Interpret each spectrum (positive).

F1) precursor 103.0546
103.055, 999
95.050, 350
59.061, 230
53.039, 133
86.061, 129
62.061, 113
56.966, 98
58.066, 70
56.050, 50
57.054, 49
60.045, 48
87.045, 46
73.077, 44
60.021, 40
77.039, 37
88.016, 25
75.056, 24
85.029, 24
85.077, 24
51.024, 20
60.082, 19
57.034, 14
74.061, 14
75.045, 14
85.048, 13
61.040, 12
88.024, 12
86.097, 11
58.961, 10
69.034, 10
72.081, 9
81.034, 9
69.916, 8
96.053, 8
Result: Ion formula probably C8H7+. This spectrum alone may not be enough to confirm it. Collision energy 27.5.

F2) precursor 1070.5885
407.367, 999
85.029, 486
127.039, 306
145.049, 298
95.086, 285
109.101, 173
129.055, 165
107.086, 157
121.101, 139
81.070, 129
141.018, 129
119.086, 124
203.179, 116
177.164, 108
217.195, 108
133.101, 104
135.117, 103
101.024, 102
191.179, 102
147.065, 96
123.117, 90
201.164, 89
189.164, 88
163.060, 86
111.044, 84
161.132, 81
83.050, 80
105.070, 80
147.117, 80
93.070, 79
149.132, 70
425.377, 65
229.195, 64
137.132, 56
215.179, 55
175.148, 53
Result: Ion C54H88NO20+, likely [M+NH4]+ of C54H84O20; structure open. Likely class: Prenol lipids. (p = 0.81). Collision energy 27.5.
Peak formulas, by exact mass: 425.377 C30H49O+; 407.367 C30H47+; 229.195 C17H25+; 217.195 C16H25+; 215.179 C16H23+; 203.179 C15H23+; 201.164 C15H21+; 191.179 C14H23+; 189.164 C14H21+; 177.164 C13H21+; 175.148 C13H19+; 163.060 C6H11O5+; 161.132 C12H17+; 149.132 C11H17+; 147.117 C11H15+; 147.065 C6H11O4+; 145.049 C6H9O4+; 141.018 C6H5O4+; 137.132 C10H17+; 135.117 C10H15+; 133.101 C10H13+; 129.055 C6H9O3+; 127.039 C6H7O3+; 123.117 C9H15+; 121.101 C9H13+; 119.086 C9H11+; 111.044 C6H7O2+; 109.101 C8H13+; 107.086 C8H11+; 105.070 C8H9+; 101.024 C4H5O3+; 95.086 C7H11+; 93.070 C7H9+; 85.029 C4H5O2+; 83.050 C5H7O+; 81.070 C6H9+

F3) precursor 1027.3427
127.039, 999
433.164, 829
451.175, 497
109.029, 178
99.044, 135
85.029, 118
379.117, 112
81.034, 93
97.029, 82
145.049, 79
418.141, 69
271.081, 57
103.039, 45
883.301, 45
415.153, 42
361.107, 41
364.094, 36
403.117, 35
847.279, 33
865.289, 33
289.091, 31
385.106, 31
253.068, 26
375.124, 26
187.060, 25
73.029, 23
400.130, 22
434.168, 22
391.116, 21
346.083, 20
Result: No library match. Formula: undetermined. Small ions: 127.039 C6H7O3+, 109.029 C6H5O2+, 99.044 C5H7O2+, 97.029 C5H5O2+, 85.029 C4H5O2+, 81.034 C5H5O+. Collision energy 27.5.

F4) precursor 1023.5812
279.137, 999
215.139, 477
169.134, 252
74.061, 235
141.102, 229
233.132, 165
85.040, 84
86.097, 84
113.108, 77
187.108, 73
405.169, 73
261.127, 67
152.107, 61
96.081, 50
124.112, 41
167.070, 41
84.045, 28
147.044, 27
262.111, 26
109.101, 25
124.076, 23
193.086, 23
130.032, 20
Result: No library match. Formula: undetermined. Small ions: 169.134 C9H17N2O+, 152.107 C9H14NO+, 141.102 C7H13N2O+, 113.108 C6H13N2+, 86.097 C5H12N+, 85.040 C3H5N2O+. Collision energy 27.5.

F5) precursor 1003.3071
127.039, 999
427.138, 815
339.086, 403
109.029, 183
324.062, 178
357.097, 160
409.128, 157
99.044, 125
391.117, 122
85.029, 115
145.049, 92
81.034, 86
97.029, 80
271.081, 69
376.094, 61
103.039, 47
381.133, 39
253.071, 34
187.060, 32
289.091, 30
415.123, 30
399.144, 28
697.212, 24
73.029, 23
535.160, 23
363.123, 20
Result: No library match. Formula: undetermined. Small ions: 127.039 C6H7O3+, 109.029 C6H5O2+, 99.044 C5H7O2+, 97.029 C5H5O2+, 85.029 C4H5O2+, 81.034 C5H5O+. Collision energy 27.5.

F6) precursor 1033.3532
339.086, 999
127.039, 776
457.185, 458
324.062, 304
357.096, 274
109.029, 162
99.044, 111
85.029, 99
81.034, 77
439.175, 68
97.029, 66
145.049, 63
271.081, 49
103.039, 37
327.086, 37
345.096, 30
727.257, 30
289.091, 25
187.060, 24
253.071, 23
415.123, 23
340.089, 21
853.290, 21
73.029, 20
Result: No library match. Formula: undetermined. Small ions: 127.039 C6H7O3+, 109.029 C6H5O2+, 99.044 C5H7O2+, 97.029 C5H5O2+, 85.029 C4H5O2+, 81.034 C5H5O+. Collision energy 27.5.

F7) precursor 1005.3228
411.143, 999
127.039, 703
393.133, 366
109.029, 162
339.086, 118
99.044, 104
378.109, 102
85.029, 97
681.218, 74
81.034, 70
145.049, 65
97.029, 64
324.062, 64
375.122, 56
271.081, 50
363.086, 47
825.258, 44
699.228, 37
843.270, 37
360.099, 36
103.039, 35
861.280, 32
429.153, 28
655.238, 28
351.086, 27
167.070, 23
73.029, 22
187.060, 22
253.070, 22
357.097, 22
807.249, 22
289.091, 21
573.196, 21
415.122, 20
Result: Ion formula probably C47H57O24+. (p = 0.59). Collision energy 27.5.
Peak formulas, by exact mass: 825.258 C41H45O18+ (C6H12O6 lost); 681.218 C35H37O14+; 411.143 C23H23O7+; 393.133 C23H21O6+; 378.109 C22H18O6+•; 375.122 C23H19O5+; 363.086 C21H15O6+; 339.086 C19H15O6+; 271.081 C12H15O7+; 145.049 C6H9O4+; 127.039 C6H7O3+; 109.029 C6H5O2+; 99.044 C5H7O2+; 97.029 C5H5O2+; 85.029 C4H5O2+; 81.034 C5H5O+

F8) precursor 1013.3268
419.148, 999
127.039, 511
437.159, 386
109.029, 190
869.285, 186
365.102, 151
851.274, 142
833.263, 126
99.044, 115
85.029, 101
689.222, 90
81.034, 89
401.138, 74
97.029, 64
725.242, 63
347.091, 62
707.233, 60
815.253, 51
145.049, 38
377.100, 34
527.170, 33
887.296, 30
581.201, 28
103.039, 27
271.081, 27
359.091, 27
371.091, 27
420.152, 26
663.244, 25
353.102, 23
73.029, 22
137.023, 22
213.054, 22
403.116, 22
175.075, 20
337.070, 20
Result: Ion formula probably C49H57O23+. (p = 0.58). Collision energy 27.5.
Structure candidates for C49H56O23 [M+H]+, most likely first: COc1ccc(-c2oc3c(CC=C(C)C)c(OC4OC(COC(C)=O)C(OC(C)=O)C(OC(C)=O)C4OC(C)=O)cc(OC(C)=O)c3c(=O)c2OC2OC(C)C(OC(C)=O)C(OC(C)=O)C2OC(C)=O)cc1 0.38; not listed 0.62
Peak formulas, by exact mass: 869.285 C43H49O19+ (C6H8O4 lost); 851.274 C43H47O18+ (C6H10O5 lost); 833.263 C43H45O17+ (C6H12O6 lost); 815.253 C43H43O16+ (C6H14O7 lost); 725.242 C37H41O15+; 707.233 C37H39O14+; 689.222 C37H37O13+; 437.159 C25H25O7+; 419.148 C25H23O6+; 401.138 C25H21O5+; 365.102 C21H17O6+; 347.091 C21H15O5+; 127.039 C6H7O3+; 109.029 C6H5O2+; 99.044 C5H7O2+; 97.029 C5H5O2+; 85.029 C4H5O2+; 81.034 C5H5O+

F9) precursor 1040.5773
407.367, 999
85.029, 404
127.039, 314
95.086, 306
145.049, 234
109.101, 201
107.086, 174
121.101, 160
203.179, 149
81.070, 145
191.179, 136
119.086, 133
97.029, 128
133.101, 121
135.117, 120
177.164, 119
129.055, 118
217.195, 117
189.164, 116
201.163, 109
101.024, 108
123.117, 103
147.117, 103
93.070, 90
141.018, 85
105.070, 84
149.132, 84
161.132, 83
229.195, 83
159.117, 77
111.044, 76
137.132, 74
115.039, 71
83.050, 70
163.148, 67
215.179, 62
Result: Ion formula probably C53H86NO19+. (p = 0.63). Collision energy 27.5.
Peak formulas, by exact mass: 407.367 C30H47+; 229.195 C17H25+; 217.195 C16H25+; 215.179 C16H23+; 203.179 C15H23+; 201.163 C15H21+; 191.179 C14H23+; 189.164 C14H21+; 177.164 C13H21+; 163.148 C12H19+; 161.132 C12H17+; 159.117 C12H15+; 149.132 C11H17+; 147.117 C11H15+; 145.049 C6H9O4+; 141.018 C6H5O4+; 137.132 C10H17+; 135.117 C10H15+; 133.101 C10H13+; 129.055 C6H9O3+; 127.039 C6H7O3+; 123.117 C9H15+; 121.101 C9H13+; 119.086 C9H11+; 115.039 C5H7O3+; 111.044 C6H7O2+; 109.101 C8H13+; 107.086 C8H11+; 105.070 C8H9+; 101.024 C4H5O3+; 97.029 C5H5O2+; 95.086 C7H11+; 93.070 C7H9+; 85.029 C4H5O2+; 83.050 C5H7O+; 81.070 C6H9+

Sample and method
Study organism: Ormosia hosiei
Instrument: Q Exactive
Project: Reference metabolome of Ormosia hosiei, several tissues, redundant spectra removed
